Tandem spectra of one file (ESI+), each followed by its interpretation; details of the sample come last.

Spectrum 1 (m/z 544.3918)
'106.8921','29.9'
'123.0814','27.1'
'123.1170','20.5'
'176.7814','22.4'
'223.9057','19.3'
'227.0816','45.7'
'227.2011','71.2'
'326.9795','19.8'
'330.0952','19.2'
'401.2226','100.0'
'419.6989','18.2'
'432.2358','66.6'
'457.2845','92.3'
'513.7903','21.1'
By mass alone: 123.1170 C9H15+, 123.0814 C8H11O+. Retention 30.3 min.

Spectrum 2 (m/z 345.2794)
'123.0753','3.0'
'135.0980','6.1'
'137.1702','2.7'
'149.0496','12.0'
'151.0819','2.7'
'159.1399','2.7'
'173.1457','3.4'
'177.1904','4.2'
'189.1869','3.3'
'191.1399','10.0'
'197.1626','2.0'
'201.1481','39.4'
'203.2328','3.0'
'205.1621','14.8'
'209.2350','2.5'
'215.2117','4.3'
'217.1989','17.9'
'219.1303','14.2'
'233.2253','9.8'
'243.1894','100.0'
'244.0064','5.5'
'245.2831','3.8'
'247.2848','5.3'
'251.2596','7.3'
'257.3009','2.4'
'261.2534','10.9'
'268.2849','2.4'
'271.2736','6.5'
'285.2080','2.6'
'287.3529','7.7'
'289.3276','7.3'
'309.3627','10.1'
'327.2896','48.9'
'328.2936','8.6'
The ion is C23H37O2+. This scan alone may not settle the call. Retention 30.7 min.

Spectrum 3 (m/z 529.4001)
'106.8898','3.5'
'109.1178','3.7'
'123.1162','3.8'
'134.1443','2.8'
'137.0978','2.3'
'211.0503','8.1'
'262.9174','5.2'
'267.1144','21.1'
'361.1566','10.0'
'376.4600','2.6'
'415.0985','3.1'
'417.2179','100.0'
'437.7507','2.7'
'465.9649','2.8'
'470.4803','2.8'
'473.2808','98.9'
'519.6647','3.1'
Ion formula probably C32H53N2O4+. This ion alone may not settle the call. Some main peaks are unassigned, so the spectrum may be mixed. Retention 31.5 min.

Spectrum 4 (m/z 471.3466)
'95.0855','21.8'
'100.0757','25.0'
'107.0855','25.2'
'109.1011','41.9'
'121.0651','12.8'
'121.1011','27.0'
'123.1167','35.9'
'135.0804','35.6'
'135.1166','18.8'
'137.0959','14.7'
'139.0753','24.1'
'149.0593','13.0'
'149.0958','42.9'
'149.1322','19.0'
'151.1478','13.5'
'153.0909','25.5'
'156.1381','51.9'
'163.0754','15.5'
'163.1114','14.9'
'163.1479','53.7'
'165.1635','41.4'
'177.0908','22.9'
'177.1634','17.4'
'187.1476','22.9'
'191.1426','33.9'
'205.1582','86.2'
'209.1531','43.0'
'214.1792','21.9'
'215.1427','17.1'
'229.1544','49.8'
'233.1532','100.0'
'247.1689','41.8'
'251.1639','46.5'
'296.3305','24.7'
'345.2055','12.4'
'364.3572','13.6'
Ion C30H47O4+, likely [M+H]+ of C30H46O4; structure open. Retention 31.0 min.
Peak assignments: m/z 95.0855 C7H11+; m/z 107.0855 C8H11+; m/z 109.1011 C8H13+; m/z 121.0651 C8H9O+; m/z 121.1011 C9H13+; m/z 123.1167 C9H15+; m/z 135.0804 C9H11O+; m/z 135.1166 C10H15+; m/z 137.0959 C9H13O+; m/z 139.0753 C8H11O2+; m/z 149.0593 C9H9O2+; m/z 149.0958 C10H13O+; m/z 149.1322 C11H17+; m/z 151.1478 C11H19+; m/z 153.0909 C9H13O2+; m/z 163.0754 C10H11O2+; m/z 163.1114 C11H15O+; m/z 163.1479 C12H19+; m/z 165.1635 C12H21+; m/z 177.0908 C11H13O2+; m/z 177.1634 C13H21+; m/z 187.1476 C14H19+; m/z 191.1426 C13H19O+; m/z 205.1582 C14H21O+; m/z 209.1531 C13H21O2+; m/z 215.1427 C15H19O+; m/z 233.1532 C15H21O2+; m/z 247.1689 C16H23O2+; m/z 251.1639 C15H23O3+; m/z 345.2055 C21H29O4+
Structure candidates for C30H46O4 [M+H]+, most likely first: 0.28 enoxolone, CC1(C(=O)O)CCC2(C)CCC3(C)C(=CC(=O)C4C5(C)CCC(O)C(C)(C)C5CCC43C)C2C1; 0.09 C=C1CCC(CC=C(C)CCC=C(CCC=C(C)C)C(=O)O)C(C)(C)C1CCC(C)=CC(=O)O; 0.03 Obtusilin, CC1CCC2(C(=O)O)CCC3(C)C(=CC(=O)C4C5(C)CCC(O)C(C)(C)C5CCC43C)C2C1C; 0.60 something else

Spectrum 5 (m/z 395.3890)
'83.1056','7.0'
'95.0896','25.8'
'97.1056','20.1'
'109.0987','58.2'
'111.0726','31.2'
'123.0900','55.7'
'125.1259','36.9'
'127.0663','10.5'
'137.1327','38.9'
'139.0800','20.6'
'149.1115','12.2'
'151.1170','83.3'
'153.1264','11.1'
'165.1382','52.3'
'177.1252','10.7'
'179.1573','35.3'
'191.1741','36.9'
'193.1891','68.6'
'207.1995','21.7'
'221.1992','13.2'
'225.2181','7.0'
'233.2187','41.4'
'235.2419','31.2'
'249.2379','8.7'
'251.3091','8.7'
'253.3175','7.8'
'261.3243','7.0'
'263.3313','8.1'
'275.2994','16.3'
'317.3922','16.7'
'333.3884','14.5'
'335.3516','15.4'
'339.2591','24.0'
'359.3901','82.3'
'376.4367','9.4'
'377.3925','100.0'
The ion is C26H51O2+. This scan alone may not settle the call. Some main peaks are unassigned, so the spectrum may be mixed. Retention 30.7 min.

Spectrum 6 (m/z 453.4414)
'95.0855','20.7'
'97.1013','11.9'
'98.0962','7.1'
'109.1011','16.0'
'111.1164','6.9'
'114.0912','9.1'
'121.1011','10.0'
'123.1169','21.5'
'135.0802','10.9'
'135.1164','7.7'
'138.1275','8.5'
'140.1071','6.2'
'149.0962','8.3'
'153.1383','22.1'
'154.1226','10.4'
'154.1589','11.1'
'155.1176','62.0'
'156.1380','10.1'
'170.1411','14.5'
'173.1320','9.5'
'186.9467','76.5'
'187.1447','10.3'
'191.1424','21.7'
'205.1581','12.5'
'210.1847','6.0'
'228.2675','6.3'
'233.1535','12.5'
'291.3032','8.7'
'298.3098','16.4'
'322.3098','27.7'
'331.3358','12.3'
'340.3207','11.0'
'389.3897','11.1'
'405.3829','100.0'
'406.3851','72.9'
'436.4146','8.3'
By mass alone: 154.1589 C10H20N+, 138.1275 C9H16N+, 123.1169 C9H15+, 121.1011 C9H13+, 111.1164 C8H15+, 109.1011 C8H13+, 98.0962 C6H12N+, 97.1013 C7H13+, 95.0855 C7H11+. Retention 31.1 min.

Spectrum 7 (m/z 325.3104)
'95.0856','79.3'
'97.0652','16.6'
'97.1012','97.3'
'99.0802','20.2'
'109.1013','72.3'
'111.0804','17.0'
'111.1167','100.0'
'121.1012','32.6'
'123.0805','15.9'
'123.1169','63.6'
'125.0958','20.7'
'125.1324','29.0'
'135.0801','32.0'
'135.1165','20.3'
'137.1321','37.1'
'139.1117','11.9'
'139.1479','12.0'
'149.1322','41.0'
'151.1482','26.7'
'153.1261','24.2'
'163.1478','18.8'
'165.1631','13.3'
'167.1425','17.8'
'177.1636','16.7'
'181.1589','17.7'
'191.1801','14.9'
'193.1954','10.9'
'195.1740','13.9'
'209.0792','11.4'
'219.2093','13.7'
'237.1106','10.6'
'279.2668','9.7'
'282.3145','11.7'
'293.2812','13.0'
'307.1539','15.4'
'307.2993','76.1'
Ion C21H41O2+, likely [M+H]+ of C21H40O2; structure open. Class: Fatty Acyls. Retention 30.8 min.
Peak assignments: m/z 95.0856 C7H11+; m/z 97.0652 C6H9O+; m/z 97.1012 C7H13+; m/z 99.0802 C6H11O+; m/z 109.1013 C8H13+; m/z 111.0804 C7H11O+; m/z 111.1167 C8H15+; m/z 121.1012 C9H13+; m/z 123.0805 C8H11O+; m/z 123.1169 C9H15+; m/z 125.0958 C8H13O+; m/z 125.1324 C9H17+; m/z 135.1165 C10H15+; m/z 137.1321 C10H17+; m/z 139.1117 C9H15O+; m/z 139.1479 C10H19+; m/z 149.1322 C11H17+; m/z 151.1482 C11H19+; m/z 153.1261 C10H17O+; m/z 163.1478 C12H19+; m/z 165.1631 C12H21+; m/z 167.1425 C11H19O+; m/z 177.1636 C13H21+; m/z 181.1589 C12H21O+; m/z 193.1954 C14H25+; m/z 195.1740 C13H23O+; m/z 279.2668 C19H35O+ loss of C2H6O; m/z 293.2812 C20H37O+ loss of CH4O; m/z 307.2993 C21H39O+ loss of H2O

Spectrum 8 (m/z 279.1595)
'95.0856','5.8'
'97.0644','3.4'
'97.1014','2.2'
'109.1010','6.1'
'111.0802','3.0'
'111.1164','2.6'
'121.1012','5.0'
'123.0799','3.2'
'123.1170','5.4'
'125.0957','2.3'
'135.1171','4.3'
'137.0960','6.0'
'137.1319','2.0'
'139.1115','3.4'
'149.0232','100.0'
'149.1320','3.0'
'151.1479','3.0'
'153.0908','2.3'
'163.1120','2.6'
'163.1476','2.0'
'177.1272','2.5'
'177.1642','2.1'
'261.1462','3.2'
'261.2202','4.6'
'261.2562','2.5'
Ion C16H23O4+, likely [M+H]+ of C16H22O4; structure open. Class: Benzene and substituted derivatives. Retention 30.9 min.
Peak assignments: m/z 95.0856 C7H11+; m/z 109.1010 C8H13+; m/z 121.1012 C9H13+; m/z 123.1170 C9H15+; m/z 135.1171 C10H15+; m/z 137.0960 C9H13O+; m/z 149.0232 C8H5O3+
Structure candidates for C16H22O4 [M+H]+, most likely first: 0.30 Dibutyl phthalate, CCCCOC(=O)c1ccccc1C(=O)OCCCC; 0.07 Diisobutyl phthalate, CC(C)COC(=O)c1ccccc1C(=O)OCC(C)C; 0.05 MEHP, CCCCC(CC)COC(=O)c1ccccc1C(=O)O; 0.58 something else

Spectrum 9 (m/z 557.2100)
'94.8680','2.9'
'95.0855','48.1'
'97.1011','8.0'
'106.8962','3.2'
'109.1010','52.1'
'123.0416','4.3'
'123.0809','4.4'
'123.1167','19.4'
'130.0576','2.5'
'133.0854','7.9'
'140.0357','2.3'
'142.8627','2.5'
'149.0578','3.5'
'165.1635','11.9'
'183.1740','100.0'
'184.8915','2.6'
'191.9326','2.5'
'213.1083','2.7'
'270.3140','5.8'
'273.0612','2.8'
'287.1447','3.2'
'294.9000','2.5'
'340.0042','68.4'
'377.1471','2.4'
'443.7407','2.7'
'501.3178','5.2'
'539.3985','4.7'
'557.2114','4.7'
By mass alone: 123.1167 C9H15+, 109.1010 C8H13+, 97.1011 C7H13+, 95.0855 C7H11+. Retention 31.6 min.

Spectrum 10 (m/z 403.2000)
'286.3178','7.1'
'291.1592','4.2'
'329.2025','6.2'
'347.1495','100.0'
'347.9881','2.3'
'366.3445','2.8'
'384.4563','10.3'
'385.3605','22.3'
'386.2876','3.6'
Tentative formulas, best first: C25H27N2O3+ (39% of fragment height). Retention 31.7 min.

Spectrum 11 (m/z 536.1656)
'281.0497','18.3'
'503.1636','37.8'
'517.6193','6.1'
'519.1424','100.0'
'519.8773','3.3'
Reads as siloxane background ion. This scan alone may not settle the call. Retention 32.1 min.

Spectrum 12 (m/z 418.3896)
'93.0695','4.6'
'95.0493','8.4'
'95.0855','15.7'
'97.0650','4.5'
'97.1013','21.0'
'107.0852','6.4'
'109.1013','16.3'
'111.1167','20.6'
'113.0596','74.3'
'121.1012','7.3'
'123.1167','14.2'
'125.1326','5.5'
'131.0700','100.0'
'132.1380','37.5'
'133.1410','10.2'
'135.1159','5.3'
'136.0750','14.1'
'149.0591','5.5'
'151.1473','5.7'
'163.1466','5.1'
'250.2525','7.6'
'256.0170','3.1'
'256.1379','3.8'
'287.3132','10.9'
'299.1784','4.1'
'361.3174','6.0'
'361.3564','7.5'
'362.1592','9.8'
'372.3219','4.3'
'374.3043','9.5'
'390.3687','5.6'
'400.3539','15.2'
By mass alone: 132.1380 C7H18NO+, 125.1326 C9H17+, 123.1167 C9H15+, 121.1012 C9H13+, 111.1167 C8H15+, 109.1013 C8H13+, 107.0852 C8H11+, 97.1013 C7H13+, 95.0855 C7H11+. Tentative formulas, best first: C24H52NO4+ (78% of fragment height). Retention 30.9 min.

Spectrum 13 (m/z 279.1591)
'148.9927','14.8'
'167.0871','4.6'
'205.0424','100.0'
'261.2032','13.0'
The ion is C16H23O4+. This scan alone may not settle the call. Some main peaks are unassigned, so the spectrum may be mixed. Retention 32.0 min.

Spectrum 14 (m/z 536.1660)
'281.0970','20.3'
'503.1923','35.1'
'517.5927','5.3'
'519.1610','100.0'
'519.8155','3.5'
Reads as siloxane background ion. This scan alone may not settle the call. Retention 30.5 min.

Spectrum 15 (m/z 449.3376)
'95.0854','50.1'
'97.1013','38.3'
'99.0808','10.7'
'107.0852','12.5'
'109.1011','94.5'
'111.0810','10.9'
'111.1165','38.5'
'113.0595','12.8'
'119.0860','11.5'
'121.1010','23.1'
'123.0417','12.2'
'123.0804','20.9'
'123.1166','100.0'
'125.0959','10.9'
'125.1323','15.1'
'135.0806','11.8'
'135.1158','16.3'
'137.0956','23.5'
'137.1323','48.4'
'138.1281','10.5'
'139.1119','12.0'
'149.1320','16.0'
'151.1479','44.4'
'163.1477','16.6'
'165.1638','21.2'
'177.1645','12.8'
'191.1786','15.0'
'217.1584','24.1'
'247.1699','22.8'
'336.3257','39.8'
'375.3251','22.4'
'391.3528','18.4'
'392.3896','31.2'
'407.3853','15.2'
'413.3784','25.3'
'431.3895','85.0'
By mass alone: 165.1638 C12H21+, 151.1479 C11H19+, 138.1281 C9H16N+, 137.1323 C10H17+, 125.1323 C9H17+, 123.1166 C9H15+, 121.1010 C9H13+, 119.0860 C9H11+, 111.1165 C8H15+, 109.1011 C8H13+, 97.1013 C7H13+, 95.0854 C7H11+. Retention 32.0 min.

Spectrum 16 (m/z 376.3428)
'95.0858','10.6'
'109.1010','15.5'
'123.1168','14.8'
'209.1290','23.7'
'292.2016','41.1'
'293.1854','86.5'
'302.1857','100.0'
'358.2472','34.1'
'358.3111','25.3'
By mass alone: 123.1168 C9H15+, 109.1010 C8H13+, 95.0858 C7H11+. Retention 30.7 min.

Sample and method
Organism: Homo sapiens
Acquired on: LTQ Orbitrap Velos
Preparation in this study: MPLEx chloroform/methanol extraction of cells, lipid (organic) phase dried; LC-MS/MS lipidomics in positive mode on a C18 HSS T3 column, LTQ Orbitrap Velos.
Sample: treatment: mock infection (control); time: 24 h; method: lipidomics LC-MS/MS, HSST3 column, positive mode; material: primary lung fibroblasts
Dataset: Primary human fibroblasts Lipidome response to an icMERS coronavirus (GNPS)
